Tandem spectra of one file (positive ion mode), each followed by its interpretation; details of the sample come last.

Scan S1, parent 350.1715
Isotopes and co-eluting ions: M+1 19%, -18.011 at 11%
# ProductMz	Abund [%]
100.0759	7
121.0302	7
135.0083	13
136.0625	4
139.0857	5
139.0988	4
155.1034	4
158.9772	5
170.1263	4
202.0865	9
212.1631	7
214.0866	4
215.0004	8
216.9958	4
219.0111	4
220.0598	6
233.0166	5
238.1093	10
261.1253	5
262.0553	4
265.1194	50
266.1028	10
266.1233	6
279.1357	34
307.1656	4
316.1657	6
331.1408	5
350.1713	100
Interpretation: Low-mass fragments fit 139.0857 C7H11N2O+. Tentative formulas, best first: C22H24NO3+ (38% of fragment height). tR 11.9 min. Energy setting: 26.

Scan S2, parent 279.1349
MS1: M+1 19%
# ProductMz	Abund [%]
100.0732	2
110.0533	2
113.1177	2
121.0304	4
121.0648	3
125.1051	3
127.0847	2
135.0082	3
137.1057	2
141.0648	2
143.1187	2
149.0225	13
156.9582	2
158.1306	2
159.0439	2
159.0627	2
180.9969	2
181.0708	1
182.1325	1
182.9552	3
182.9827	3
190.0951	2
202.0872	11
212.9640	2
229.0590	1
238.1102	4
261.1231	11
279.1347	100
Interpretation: Losses from the precursor: H2O to 261.1231. Low-mass fragments fit 141.0648 C6H9N2O2+, 137.1057 C8H13N2+. tR 11.9 min. Energy setting: 20.

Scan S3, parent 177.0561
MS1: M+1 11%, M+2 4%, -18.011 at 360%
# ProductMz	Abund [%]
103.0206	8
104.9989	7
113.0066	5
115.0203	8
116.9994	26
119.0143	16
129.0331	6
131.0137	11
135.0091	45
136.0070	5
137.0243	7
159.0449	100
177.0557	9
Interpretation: Likely aluminium adduct ion: AlC5H12NO4+. tR 11.9 min. Energy setting: 11.7.

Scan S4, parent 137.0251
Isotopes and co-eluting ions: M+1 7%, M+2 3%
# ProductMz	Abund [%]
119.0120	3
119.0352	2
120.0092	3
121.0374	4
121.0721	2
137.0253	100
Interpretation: Ion formula probably C4H9O3S+. This scan alone may not settle the call. tR 11.9 min. Energy setting: 8.5.

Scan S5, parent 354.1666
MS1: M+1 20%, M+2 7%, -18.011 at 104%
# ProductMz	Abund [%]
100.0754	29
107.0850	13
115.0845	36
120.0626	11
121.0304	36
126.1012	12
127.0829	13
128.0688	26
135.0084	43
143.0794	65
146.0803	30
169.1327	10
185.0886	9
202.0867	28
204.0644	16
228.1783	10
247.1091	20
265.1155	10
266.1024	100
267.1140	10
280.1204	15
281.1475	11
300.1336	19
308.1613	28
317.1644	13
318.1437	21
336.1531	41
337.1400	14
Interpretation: Losses from the precursor: NH3 to 337.1400, CH2O2 to 308.1613. Low-mass fragments fit 126.1012 C6H12N3+. tR 11.9 min. Energy setting: 26.

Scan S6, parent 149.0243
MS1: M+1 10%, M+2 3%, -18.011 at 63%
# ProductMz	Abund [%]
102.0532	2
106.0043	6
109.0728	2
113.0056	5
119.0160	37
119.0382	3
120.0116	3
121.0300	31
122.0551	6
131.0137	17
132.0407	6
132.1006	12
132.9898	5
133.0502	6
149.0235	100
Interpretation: Losses from the precursor: H2O to 131.0137, CO to 121.0300. tR 12.0 min. Energy setting: 9.

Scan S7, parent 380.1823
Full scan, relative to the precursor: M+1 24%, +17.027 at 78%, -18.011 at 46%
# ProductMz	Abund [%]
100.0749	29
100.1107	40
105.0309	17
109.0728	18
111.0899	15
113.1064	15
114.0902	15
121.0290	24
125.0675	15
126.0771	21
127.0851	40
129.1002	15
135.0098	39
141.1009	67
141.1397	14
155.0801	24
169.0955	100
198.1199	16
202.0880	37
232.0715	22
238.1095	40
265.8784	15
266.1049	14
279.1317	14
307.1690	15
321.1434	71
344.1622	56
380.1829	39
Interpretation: Low-mass fragments fit 169.0955 C8H13N2O2+, 155.0801 C7H11N2O2+, 141.1009 C7H13N2O+, 127.0851 C6H11N2O+, 114.0902 C6H12NO+, 113.1064 C6H13N2+, 100.1107 C6H14N+, 100.0749 C5H10NO+. tR 12.0 min. Energy setting: 28.

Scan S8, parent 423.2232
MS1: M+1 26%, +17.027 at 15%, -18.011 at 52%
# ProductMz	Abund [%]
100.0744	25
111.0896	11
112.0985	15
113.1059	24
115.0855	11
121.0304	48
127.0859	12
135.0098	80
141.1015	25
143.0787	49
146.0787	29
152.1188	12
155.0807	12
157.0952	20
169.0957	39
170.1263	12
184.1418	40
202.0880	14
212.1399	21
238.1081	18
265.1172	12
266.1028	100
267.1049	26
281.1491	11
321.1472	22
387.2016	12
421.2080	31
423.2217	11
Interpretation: Losses from the precursor: 2 H2O to 387.2016. Low-mass fragments fit 169.0957 C8H13N2O2+, 115.0855 C5H11N2O+, 113.1059 C6H13N2+, 100.0744 C5H10NO+. tR 12.0 min. Energy setting: 31.

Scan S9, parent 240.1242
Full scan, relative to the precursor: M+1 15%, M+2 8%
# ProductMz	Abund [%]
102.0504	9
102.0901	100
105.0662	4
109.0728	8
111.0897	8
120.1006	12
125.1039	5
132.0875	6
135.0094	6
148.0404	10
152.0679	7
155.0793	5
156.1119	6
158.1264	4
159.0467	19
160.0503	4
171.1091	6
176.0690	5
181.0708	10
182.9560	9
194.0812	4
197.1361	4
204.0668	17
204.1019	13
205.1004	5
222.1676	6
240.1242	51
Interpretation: Losses from the precursor: 2 H2O to 204.1019. Low-mass fragments fit 120.1006 C5H14NO2+, 102.0901 C5H12NO+. tR 12.0 min. Energy setting: 17.

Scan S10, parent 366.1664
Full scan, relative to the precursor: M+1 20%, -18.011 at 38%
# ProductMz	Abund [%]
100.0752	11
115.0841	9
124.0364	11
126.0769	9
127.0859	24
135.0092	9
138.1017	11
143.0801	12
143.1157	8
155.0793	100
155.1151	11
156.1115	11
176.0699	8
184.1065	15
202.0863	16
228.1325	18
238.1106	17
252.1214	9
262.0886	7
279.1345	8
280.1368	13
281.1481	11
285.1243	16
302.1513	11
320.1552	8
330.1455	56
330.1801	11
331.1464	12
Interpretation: Losses from the precursor: 2 H2O to 330.1455, CH2O2 + H2O to 302.1513. Low-mass fragments fit 156.1115 C7H14N3O+, 143.0801 C6H11N2O2+, 138.1017 C7H12N3+, 100.0752 C5H10NO+. tR 12.0 min. Energy setting: 27.

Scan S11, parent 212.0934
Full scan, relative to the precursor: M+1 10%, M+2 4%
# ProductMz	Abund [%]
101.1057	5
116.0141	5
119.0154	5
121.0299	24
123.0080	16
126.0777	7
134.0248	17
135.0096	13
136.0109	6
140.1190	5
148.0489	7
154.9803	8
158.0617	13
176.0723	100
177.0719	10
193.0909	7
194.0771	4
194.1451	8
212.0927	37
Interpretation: Losses from the precursor: 2 H2O to 176.0723, 3 H2O to 158.0617, C3H9NO2 to 121.0299. Tentative formulas, best first: C7H18NO4S+ (33% of fragment height). tR 12.1 min. Energy setting: 14.5.

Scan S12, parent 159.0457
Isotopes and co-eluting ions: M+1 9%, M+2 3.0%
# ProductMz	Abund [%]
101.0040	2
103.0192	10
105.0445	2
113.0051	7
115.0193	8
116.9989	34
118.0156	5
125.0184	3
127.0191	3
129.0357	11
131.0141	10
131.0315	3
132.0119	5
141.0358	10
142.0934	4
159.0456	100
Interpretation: Losses from the precursor: H2O to 141.0358, C2H4 to 131.0141, CH2O to 129.0357, C3H6 to 116.9989. tR 12.1 min. Energy setting: 10.

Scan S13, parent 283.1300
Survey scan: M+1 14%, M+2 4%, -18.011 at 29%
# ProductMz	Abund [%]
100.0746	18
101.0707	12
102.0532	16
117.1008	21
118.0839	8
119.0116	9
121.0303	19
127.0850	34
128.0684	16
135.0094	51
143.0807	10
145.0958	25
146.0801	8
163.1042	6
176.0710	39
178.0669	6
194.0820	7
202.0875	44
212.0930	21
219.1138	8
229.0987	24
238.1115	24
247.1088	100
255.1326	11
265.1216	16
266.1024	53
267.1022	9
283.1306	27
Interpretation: C10H23N2O5S+; most likely C10H22N2O5S as [M+H]+. No structure assigned. tR 12.1 min. Energy setting: 20.
Peaks: 100.0746 C5H10NO+ | 101.0707 C4H9N2O+ | 102.0532 C4H8NO2+ | 117.1008 C5H13N2O+ | 121.0303 C4H9O2S+ | 127.0850 C6H11N2O+ | 128.0684 C6H10NO2+ | 135.0094 C4H7O3S+ | 143.0807 C6H11N2O2+ | 145.0958 C6H13N2O2+ | 146.0801 C6H12NO3+ | 194.0820 C7H16NO3S+ loss of C3H7NO2 | 202.0875 C9H16NO2S+ loss of CH7NO3 | 212.0930 C7H18NO4S+ loss of C3H5NO | 219.1138 C9H19N2O2S+ loss of CH2O2 + H2O | 229.0987 C10H17N2O2S+ loss of 3 H2O | 247.1088 C10H19N2O3S+ loss of 2 H2O | 266.1024 C10H20NO5S+ loss of NH3 | 283.1306 C10H23N2O5S+ (precursor)

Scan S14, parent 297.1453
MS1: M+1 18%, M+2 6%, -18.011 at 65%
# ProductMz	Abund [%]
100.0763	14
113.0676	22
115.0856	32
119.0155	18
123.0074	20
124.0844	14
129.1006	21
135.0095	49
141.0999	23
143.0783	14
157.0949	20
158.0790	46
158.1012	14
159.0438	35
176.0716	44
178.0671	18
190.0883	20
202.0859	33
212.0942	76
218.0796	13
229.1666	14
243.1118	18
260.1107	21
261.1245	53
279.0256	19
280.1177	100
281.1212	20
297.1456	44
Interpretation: Losses from the precursor: NH3 to 280.1177, 2 H2O to 261.1245. Low-mass fragments fit 129.1006 C6H13N2O+, 115.0856 C5H11N2O+. tR 12.1 min. Energy setting: 21.

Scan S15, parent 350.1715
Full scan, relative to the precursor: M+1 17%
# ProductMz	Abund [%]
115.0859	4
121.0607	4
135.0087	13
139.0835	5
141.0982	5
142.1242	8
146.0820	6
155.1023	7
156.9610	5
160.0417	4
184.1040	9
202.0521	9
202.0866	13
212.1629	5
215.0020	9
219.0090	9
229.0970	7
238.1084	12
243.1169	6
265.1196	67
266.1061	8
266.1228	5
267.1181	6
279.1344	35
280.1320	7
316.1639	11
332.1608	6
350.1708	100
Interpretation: Low-mass fragments fit 115.0859 C5H11N2O+. Tentative formulas, best first: C14H28N3O5S+ (48% of fragment height). tR 12.1 min. Energy setting: 26.

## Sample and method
Organism or sample type: Homo sapiens
Instrument: Agilent 6550 QTOF
Method: HILIC positive mode
Material: follicular fluid
Run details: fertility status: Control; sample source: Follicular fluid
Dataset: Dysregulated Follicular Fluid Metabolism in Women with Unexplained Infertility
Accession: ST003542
